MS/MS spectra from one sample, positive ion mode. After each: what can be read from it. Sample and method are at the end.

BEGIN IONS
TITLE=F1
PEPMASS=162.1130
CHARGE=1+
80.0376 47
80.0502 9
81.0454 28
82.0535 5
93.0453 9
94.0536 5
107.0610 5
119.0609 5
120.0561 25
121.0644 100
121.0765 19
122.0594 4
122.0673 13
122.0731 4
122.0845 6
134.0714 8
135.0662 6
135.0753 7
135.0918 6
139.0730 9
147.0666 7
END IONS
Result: Ion formula C7H16NO3+; adduct and structure open. This scan alone may not settle the call. Some main peaks are unassigned, so the spectrum may be mixed. Retention 9.8 min.

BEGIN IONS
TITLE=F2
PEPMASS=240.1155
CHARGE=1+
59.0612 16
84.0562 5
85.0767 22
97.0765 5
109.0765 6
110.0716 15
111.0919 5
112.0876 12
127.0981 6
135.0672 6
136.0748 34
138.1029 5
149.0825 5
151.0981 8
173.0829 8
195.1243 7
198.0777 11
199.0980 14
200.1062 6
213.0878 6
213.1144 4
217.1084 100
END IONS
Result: Fragments with one fitting formula: 111.0919 C6H11N2+, 109.0765 C6H9N2+, 85.0767 C4H9N2+, 59.0612 C2H7N2+. No formula scored well. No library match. Retention 10.3 min.

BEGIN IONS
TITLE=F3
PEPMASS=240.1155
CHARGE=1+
55.0551 44 C4H7+
57.0707 40 C4H9+
69.0706 100 C5H9+
71.0862 17 C5H11+
81.0706 28 C6H9+
83.0861 66 C6H11+
93.0705 16 C7H9+
95.0862 37 C7H11+
97.0653 17 C6H9O+
97.1016 43 C7H13+
100.0764 17 C5H10NO+
105.0339 15 C7H5O+
106.0371 17
107.0861 13 C8H11+
109.1018 24 C8H13+
114.0915 17 C6H12NO+
125.0960 14 C8H13O+
135.1171 29 C10H15+
149.1331 17 C11H17+ loss of C2H2ClNO
164.0790 15
205.1954 44
223.2057 27
END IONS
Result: Best ion formula, uncertain: C13H19ClNO+. Confidence 0.53. Retention 9.2 min.

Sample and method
Source given for the study: chemicals
Mass spectrometer: Q Exactive Plus
Study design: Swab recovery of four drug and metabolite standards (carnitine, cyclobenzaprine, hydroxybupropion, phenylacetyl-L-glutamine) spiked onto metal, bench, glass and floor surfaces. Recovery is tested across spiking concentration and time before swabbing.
Time: 10080 min
Dose: 0.1 uM
Material: phenylacetyl L-glutamine
Setting: Floor surface
Data set: Swabbing Project Massive Documents data
Accession: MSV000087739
